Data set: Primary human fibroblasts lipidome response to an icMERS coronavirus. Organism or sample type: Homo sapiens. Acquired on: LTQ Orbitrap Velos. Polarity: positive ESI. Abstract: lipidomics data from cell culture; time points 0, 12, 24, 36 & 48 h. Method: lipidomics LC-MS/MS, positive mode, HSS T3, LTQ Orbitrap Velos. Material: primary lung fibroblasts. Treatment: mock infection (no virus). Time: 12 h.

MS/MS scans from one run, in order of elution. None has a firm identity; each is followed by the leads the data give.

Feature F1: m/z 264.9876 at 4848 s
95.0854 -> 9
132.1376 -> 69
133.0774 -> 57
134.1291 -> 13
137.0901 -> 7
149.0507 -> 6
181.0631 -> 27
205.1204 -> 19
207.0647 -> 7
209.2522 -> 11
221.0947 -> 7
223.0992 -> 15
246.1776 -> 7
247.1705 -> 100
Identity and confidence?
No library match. No formula scored well.

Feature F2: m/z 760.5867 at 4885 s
184.0152 -> 100 "C7H7NO3P+"
505.2933 -> 3
672.7658 -> 2
700.8182 -> 3
702.6780 -> 3
724.5456 -> 2
742.7512 -> 11
743.7010 -> 7
Identity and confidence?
Probably PC 34:1, C42H82NO8P, as [M+H]+. Confidence 0.77.

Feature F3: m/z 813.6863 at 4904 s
184.0513 -> 100 "C12H8O2+•"
184.8136 -> 2
558.9078 -> 4
613.5880 -> 2
628.8967 -> 2
689.6849 -> 2
728.6937 -> 2
753.6712 -> 6
754.7414 -> 18
755.8238 -> 7
756.7206 -> 4
769.5589 -> 2
795.6382 -> 36
796.6281 -> 3
Annotation?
Probably SM 42:2;O2, C47H93N2O6P, as [M+H]+. A better scan would help confirm this. Confidence 0.71.

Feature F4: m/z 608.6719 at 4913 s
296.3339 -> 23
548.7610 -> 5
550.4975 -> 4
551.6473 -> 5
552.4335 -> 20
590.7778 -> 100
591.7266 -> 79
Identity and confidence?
Likely inorganic or metal-containing ion. Confidence 0.80.

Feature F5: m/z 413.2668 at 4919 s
171.0589 -> 4
171.9794 -> 3
189.0558 -> 4
269.2642 -> 5
301.1418 -> 100 "C16H22NaO4+ (C8H16 lost)"
302.1742 -> 13
328.1119 -> 3
339.2106 -> 3
353.1305 -> 8
354.1276 -> 3
355.1468 -> 3
371.3039 -> 4
395.2044 -> 24
396.3024 -> 12
Best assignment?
Best ion formula, uncertain: C24H38NaO4+. Likely class: Benzene and substituted derivatives. Confidence 0.68.
Possible structures for C24H38O4 [M+Na]+ (probability): Diisooctyl phthalate, CC(C)CCCCCOC(=O)c1ccccc1C(=O)OCCCCCC(C)C, p=0.07; Dioctyl Phthalate, CCCCCCCCOC(=O)c1ccccc1C(=O)OCCCCCCCC, p=0.05; something else, p=0.88

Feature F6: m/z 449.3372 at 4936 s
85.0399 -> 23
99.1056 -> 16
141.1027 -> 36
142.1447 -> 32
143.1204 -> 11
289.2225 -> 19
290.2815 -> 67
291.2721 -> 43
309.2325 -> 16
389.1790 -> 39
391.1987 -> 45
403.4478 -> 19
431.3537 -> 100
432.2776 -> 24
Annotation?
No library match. No formula scored well. Low-mass fragments fit 141.1027 C7H13N2O+, 85.0399 C3H5N2O+.

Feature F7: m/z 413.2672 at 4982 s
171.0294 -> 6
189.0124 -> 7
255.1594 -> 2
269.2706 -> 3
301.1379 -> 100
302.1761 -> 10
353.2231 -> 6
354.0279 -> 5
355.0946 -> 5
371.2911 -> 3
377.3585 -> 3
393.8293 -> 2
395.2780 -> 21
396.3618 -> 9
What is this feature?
Best ion formula, uncertain: C24H38NaO4+. Some main peaks are unassigned, so the spectrum may be mixed.

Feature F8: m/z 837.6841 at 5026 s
146.9821 -> 7 "C2H5NaO4P+"
184.0740 -> 5
632.6342 -> 3
654.6166 -> 94
778.6086 -> 100 "C44H86NNaO6P+ (C3H9N lost)"
837.6833 -> 20 "precursor"
What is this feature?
Probably SM 42:1;O2, C47H95N2O6P, as [M+Na]+. Confidence 0.80.

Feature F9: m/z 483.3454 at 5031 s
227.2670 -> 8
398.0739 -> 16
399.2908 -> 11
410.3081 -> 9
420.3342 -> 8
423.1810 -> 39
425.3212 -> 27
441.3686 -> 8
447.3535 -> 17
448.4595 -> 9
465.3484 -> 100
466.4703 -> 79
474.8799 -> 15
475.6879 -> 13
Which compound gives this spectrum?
Best ion formula, uncertain: C29H48NaO4+. Another ion of the same compound would help confirm this. Some main peaks are unassigned, so the spectrum may be mixed.

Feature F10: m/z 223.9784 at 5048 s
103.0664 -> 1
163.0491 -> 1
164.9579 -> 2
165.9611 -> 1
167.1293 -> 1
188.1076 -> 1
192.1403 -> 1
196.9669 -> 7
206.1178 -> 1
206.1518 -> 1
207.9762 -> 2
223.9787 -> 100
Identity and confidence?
Likely inorganic or metal-containing ion. Confidence 0.80.

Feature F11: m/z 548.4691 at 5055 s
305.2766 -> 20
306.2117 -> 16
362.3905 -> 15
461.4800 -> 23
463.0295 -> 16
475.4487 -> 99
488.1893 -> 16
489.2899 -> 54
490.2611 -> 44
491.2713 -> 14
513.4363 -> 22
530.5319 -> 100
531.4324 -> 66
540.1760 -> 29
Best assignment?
Best ion formula, uncertain: C34H62NO4+. Some main peaks are unassigned, so the spectrum may be mixed.

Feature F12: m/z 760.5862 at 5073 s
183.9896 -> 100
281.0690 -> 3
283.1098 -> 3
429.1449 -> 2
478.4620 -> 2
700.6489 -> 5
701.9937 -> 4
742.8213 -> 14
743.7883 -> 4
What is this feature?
Best ion formula, uncertain: C42H83NO8P+. A better scan would help confirm this. Some main peaks are unassigned, so the spectrum may be mixed.

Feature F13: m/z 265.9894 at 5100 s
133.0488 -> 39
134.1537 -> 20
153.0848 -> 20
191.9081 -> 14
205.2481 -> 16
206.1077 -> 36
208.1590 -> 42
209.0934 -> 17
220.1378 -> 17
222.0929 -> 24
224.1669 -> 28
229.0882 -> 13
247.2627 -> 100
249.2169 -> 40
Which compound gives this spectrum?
Likely inorganic or metal-containing ion. A better scan would help confirm this. Confidence 0.78.

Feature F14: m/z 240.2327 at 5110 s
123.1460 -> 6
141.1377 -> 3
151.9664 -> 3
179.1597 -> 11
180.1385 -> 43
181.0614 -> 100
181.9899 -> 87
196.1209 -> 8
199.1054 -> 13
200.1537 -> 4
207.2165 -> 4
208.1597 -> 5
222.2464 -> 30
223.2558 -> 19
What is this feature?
Best ion formula, uncertain: C15H30NO+. Some main peaks are unassigned, so the spectrum may be mixed.

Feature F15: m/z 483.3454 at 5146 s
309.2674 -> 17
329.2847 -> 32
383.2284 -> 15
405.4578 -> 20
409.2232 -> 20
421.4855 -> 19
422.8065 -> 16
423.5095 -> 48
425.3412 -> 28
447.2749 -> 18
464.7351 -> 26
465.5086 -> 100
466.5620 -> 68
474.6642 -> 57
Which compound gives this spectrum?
Best ion formula, uncertain: C29H48NaO4+. Another ion of the same compound would help confirm this. Some main peaks are unassigned, so the spectrum may be mixed.
